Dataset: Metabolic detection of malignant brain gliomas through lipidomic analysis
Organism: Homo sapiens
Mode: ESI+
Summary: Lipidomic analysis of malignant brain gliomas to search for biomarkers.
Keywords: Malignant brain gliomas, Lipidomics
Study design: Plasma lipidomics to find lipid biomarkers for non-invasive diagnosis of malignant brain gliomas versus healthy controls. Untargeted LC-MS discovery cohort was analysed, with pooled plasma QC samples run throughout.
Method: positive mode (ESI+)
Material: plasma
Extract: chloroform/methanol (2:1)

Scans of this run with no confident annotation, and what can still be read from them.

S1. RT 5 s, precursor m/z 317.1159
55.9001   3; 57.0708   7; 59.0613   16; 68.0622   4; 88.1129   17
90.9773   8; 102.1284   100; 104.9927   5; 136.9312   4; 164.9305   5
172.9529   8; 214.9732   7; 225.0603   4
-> Small ions: 102.1284 C6H16N+, 88.1129 C5H14N+, 59.0613 C2H7N2+, 57.0708 C4H9+.

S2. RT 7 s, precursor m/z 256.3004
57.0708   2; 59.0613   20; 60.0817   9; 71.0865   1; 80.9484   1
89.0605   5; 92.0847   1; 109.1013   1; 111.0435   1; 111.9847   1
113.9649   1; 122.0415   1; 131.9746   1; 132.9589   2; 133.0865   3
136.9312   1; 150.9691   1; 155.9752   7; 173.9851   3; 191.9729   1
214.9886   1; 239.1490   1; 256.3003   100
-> Ion formula probably C17H38N+.

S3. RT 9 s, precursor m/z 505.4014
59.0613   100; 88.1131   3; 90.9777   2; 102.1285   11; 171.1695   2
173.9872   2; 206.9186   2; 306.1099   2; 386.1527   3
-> Ion formula probably C30H53N2O4+. Another ion of the same compound would help confirm this.
Peaks: 59.0613: C2H7N2+; 102.1285: C6H16N+

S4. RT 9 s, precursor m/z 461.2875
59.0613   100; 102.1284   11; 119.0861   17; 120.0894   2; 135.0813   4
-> Small ions: 119.0861 C9H11+, 102.1284 C6H16N+, 59.0613 C2H7N2+. Ranked ion formulas (unconfirmed): C22H41N2O8+ 0.08.

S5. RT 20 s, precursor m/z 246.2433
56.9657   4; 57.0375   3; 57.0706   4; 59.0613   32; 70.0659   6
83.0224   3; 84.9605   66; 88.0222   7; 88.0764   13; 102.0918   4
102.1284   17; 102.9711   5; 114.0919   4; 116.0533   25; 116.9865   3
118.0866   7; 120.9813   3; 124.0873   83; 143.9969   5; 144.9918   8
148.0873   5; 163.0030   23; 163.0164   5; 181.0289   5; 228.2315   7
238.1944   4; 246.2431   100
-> C14H32NO2+; most likely C14H28O2 as [M+NH4]+. No structure assigned.

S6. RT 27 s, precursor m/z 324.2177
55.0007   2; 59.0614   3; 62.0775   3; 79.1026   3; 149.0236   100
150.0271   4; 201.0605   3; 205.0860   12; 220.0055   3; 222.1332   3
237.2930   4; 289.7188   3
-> The ion is C18H30NO4+. Class: Benzene and substituted derivatives. This scan alone may not settle the call.
Candidates for C18H26O4 [M+NH4]+, with the chance of each: Dipentyl phthalate, CCCCCOC(=O)c1ccccc1C(=O)OCCCCC, p=27%; CCC(C)COC(=O)c1ccccc1C(=O)OCC(C)CC, p=4%; Diisopentyl phthalate, CC(C)CCOC(=O)c1ccccc1C(=O)OCCC(C)C, p=4%; Monoisodecyl phthalate, CC(C)CCCCCCCOC(=O)c1ccccc1C(=O)O, p=3%; other, p=62%
Peaks: 149.0236: C8H5O3+

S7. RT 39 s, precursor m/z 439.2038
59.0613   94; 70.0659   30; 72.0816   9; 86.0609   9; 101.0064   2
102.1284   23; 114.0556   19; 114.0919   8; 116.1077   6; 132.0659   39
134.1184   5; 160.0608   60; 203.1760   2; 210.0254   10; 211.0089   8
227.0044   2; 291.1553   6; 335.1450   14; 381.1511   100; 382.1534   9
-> Small ions: 132.0659 C5H10NO3+, 116.1077 C6H14NO+, 114.0919 C6H12NO+, 114.0556 C5H8NO2+, 102.1284 C6H16N+, 86.0609 C4H8NO+, 72.0816 C4H10N+, 70.0659 C4H8N+, 59.0613 C2H7N2+. Possible markers: 70.0659 (proline immonium).

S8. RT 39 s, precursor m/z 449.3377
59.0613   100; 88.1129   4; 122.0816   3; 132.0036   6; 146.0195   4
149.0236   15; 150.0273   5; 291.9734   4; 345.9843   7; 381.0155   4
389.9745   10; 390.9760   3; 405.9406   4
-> Small ions: 59.0613 C2H7N2+. Ranked ion formulas (unconfirmed): C26H45N2O4+ 0.19.

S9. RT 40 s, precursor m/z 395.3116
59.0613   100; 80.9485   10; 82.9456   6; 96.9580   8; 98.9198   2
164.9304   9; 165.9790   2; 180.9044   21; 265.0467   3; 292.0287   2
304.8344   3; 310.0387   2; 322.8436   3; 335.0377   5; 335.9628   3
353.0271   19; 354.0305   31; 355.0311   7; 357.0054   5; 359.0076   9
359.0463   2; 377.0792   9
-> Ion formula probably C19H43N2O6+. Another ion of the same compound would help confirm this.
Peaks: 59.0613: C2H7N2+

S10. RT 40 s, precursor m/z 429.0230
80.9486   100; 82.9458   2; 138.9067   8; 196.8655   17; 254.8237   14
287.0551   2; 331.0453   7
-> Reads as inorganic or metal-containing ion.

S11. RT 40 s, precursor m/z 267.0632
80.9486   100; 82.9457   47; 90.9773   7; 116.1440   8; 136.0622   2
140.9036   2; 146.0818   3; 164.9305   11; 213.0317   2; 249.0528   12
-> Neutral losses: H2O to 249.0528.

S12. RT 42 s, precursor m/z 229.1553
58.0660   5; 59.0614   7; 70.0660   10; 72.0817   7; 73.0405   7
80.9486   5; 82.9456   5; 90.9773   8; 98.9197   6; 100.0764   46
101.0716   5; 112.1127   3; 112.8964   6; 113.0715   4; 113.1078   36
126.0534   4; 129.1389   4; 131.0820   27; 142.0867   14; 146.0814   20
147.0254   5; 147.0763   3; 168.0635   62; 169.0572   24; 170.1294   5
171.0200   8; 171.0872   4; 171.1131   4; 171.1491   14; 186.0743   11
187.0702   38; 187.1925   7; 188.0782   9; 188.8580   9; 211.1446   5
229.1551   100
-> Ion formula probably C11H21N2O3+. This scan alone may not settle the call.

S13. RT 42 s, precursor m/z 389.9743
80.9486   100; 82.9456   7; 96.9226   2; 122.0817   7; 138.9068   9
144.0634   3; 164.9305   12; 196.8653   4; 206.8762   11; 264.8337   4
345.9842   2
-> Reads as inorganic or metal-containing ion.

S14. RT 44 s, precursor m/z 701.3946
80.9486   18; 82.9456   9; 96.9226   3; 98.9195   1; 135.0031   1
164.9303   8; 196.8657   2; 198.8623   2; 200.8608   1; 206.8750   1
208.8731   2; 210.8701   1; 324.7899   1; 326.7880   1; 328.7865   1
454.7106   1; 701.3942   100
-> Ion formula probably C30H62NaO16+. Another ion of the same compound would help confirm this.

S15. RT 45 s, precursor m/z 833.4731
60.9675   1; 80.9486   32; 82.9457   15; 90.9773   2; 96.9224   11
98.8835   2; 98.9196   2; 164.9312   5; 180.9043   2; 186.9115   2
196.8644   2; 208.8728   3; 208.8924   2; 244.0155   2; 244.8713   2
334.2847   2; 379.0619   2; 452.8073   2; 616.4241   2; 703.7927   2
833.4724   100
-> Ion formula probably C36H74NaO19+. Another ion of the same compound would help confirm this.

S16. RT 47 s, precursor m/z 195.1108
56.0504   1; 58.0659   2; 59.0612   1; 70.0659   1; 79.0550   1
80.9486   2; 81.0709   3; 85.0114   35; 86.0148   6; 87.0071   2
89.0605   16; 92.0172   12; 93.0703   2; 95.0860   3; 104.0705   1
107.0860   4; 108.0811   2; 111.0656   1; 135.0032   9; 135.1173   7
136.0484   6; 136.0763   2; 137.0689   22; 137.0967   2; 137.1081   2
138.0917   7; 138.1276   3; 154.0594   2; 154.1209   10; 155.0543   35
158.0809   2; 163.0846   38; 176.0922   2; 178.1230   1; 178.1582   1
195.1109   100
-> Neutral losses: CH4O to 163.0846. Small ions: 95.0860 C7H11+, 89.0605 C4H9O2+, 81.0709 C6H9+, 58.0659 C3H8N+. Possible markers: 89.0605 (polyethylene glycol unit).
